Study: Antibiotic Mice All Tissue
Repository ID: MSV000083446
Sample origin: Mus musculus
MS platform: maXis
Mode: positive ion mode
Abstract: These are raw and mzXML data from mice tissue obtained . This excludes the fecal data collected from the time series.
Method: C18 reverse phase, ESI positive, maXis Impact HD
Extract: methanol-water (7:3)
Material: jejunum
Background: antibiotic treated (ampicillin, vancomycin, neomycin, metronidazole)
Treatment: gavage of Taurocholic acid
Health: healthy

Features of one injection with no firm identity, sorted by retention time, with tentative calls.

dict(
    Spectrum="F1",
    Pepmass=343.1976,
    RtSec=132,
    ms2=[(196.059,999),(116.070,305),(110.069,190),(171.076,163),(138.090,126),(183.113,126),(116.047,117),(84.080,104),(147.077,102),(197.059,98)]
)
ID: Fragments with one fitting formula: 116.070 C5H10NO2+, 84.080 C5H10N+. No confident formula. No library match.

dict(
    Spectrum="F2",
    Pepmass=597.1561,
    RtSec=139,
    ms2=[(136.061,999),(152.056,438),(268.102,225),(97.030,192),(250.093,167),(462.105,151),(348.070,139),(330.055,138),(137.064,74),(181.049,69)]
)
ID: Tentatively Nc1ncnc2c1ncn2C1OC(COP(=O)(O)OC2C(CO)OC(n3cnc4c(N)ncnc43)C2O)C(O)C1O or a related isomer (C20H25N10O10P, [M+H]+). Class: Purine nucleotides.
Candidates for C20H25N10O10P [M+H]+, with the chance of each: 0.32 Nc1ncnc2c1ncn2C1OC(COP(=O)(O)OC2C(CO)OC(n3cnc4c(N)ncnc43)C2O)C(O)C1O; 0.10 Nc1ncnc2c1ncn2C1OC(COP(=O)(O)OC2C(O)C(CO)OC2n2cnc3c(N)ncnc32)C(O)C1O; 0.04 Nc1ncnc2c1ncn2C1OC(COP(=O)(O)OCC2OC(n3cnc4c(N)ncnc43)C(O)C2O)C(O)C1O; 0.04 COC1OC(n2cnc3c(N)ncnc32)C(O)C1OP(=O)(O)OCC1OC(n2cnc3c(N)ncnc32)C(O)C1O; 0.50 other

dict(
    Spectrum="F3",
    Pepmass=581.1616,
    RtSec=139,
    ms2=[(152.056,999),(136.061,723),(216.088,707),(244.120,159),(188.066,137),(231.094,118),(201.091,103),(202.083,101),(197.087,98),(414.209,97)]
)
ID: Ion formula probably C20H26N10O9P+.
Peak formulas, by exact mass: m/z 197.087 C4H13N4O5+
Candidates for C20H25N10O9P [M+H]+, with the chance of each: 0.36 Nc1nc2c(ncn2C2CC(O)C(COP(=O)(O)OC3CC(n4cnc5c(N)ncnc54)OC3CO)O2)c(=O)[nH]1; 0.09 Nc1nc2c(ncn2C2CC(OP(=O)(O)OCC3OC(n4cnc5c(N)ncnc54)CC3O)C(CO)O2)c(=O)[nH]1; 0.55 other

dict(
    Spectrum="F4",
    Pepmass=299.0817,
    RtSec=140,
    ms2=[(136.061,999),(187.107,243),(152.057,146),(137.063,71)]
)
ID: Ranked ion formulas (unconfirmed): C11H15N4O4S+, score 0.08. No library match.

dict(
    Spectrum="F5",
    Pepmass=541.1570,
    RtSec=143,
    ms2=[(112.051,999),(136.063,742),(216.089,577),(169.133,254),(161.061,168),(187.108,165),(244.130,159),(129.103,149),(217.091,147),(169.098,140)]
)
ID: Fragments with one fitting formula: 129.103 C6H13N2O+. No confident formula. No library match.

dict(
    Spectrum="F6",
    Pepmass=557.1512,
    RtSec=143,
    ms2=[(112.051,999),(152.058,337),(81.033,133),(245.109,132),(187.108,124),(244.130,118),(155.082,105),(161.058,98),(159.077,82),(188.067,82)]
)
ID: Ion formula probably C19H26N8O10P+.
Peak formulas, by exact mass: m/z 159.077 C6H11N2O3+; m/z 155.082 C5H16O3P+; m/z 112.051 C4H6N3O+; m/z 81.033 C5H5O+
Candidates for C19H25N8O10P [M+H]+, with the chance of each: 0.22 N=c1ccn(C2CC(OP(=O)(O)OCC3OC(n4cnc5c(O)nc(=N)[nH]c54)CC3O)C(CO)O2)c(O)n1; 0.11 Nc1ccn(C2CC(O)C(COP(=O)(O)OC3CC(n4cnc5c(=O)[nH]c(N)nc54)OC3CO)O2)c(=O)n1; 0.67 other

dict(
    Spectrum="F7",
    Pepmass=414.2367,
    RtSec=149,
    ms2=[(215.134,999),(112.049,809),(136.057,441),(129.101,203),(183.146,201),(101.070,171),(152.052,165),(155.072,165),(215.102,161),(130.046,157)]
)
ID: Fragments with one fitting formula: 101.070 C4H9N2O+. No confident formula. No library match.

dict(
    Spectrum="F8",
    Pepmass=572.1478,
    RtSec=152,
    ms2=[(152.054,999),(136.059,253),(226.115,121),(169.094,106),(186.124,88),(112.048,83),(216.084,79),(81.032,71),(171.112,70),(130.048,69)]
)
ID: Ion formula probably C20H27N7O11P+.
Peak formulas, by exact mass: m/z 226.115 C5H16N5O5+; m/z 169.094 C6H11N5O+•; m/z 152.054 C4H10NO5+; m/z 136.059 C4H10NO4+
Candidates for C20H26N7O11P [M+H]+, with the chance of each: 0.33 Cc1cn(C2CC(OP(=O)(O)OCC3OC(n4cnc5c(=O)[nH]c(N)nc54)CC3O)C(CO)O2)c(=O)[nH]c1=O; 0.04 Cc1cn(C2CC(CO)C(OP(=O)(O)OCC3OC(n4cnc5c(=O)[nH]c(N)nc54)CC3O)O2)c(=O)[nH]c1=O; 0.04 COC1C(OP(=O)(O)OCC2OC(n3cnc4c(N)ncnc43)CC2O)C(CO)OC1n1ccc(=O)[nH]c1=O; 0.03 Cc1c2n(c(=O)[nH]c1=O)COC(CO)(COP(=O)(O)OC1CC(n3cnc4c(=O)[nH]c(N)nc43)OC1CO)C2; 0.56 other

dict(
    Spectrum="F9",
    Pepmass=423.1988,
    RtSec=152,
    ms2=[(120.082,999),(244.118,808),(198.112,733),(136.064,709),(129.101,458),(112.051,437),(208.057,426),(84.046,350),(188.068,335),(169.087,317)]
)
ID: Fragments with one fitting formula: 120.082 C8H10N+. No confident formula. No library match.

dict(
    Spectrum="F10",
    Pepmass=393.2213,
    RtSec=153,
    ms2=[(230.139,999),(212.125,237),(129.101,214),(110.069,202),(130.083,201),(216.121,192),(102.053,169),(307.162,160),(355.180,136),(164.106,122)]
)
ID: Ion C17H33N2O8+, likely [M+H]+ of C17H32N2O8; structure open. Class: Carboxylic acids and derivatives. A better scan would help confirm this.
Peak formulas, by exact mass: m/z 230.139 C11H20NO4+; m/z 216.121 C10H18NO4+; m/z 164.106 C10H14NO+

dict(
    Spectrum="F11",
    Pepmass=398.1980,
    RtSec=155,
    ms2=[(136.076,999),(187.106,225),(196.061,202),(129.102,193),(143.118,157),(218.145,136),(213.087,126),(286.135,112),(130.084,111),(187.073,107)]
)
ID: No confident formula. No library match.

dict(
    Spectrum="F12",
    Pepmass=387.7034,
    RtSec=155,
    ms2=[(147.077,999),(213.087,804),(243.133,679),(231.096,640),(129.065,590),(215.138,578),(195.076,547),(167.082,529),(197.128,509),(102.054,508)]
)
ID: Fragments with one fitting formula: 102.054 C4H8NO2+. No confident formula. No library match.

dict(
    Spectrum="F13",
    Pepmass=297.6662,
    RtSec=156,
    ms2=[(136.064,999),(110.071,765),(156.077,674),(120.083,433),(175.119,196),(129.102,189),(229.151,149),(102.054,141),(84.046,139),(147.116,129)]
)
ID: No confident formula. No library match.

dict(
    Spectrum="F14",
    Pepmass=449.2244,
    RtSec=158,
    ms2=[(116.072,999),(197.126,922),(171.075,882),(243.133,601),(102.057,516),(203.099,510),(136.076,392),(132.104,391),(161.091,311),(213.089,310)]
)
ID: Ion C18H33N4O9+, likely [M+H]+ of C18H32N4O9; structure open. A better scan would help confirm this.
Peak formulas, by exact mass: m/z 243.133 C11H19N2O4+; m/z 171.075 C7H11N2O3+; m/z 161.091 C6H13N2O3+; m/z 136.076 C8H10NO+
Candidates for C18H32N4O9 [M+H]+, with the chance of each: 0.08 CC(C)CC(NC(=O)C(CCC(=O)O)NC(=O)C(NC(=O)C(N)CO)C(C)O)C(=O)O (in silico); 0.03 CCC(C)C(NC(=O)C(CCC(=O)O)NC(=O)C(NC(=O)C(N)CO)C(C)O)C(=O)O (in silico); 0.89 other

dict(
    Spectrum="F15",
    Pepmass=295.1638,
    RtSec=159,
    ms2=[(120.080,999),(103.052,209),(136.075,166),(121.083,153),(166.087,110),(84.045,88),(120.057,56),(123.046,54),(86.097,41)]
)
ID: Ion C15H23N2O4+, likely [M+H]+ of C15H22N2O4; structure open. Class: Carboxylic acids and derivatives.
Peak formulas, by exact mass: m/z 166.087 C9H12NO2+; m/z 136.075 C8H10NO+; m/z 120.080 C8H10N+; m/z 86.097 C5H12N+; m/z 84.045 C4H6NO+
Candidates for C15H22N2O4 [M+H]+, with the chance of each: 0.14 2-(6-aminohexanoylamino)-3-(4-hydroxyphenyl)propanoic acid, NCCCCCC(=O)NC(Cc1ccc(O)cc1)C(=O)O; 0.13 H-Leu-Tyr-OH, CC(C)CC(N)C(=O)NC(Cc1ccc(O)cc1)C(=O)O; 0.04 Ile-Tyr, CCC(C)C(N)C(=O)NC(Cc1ccc(O)cc1)C(=O)O; 0.69 other
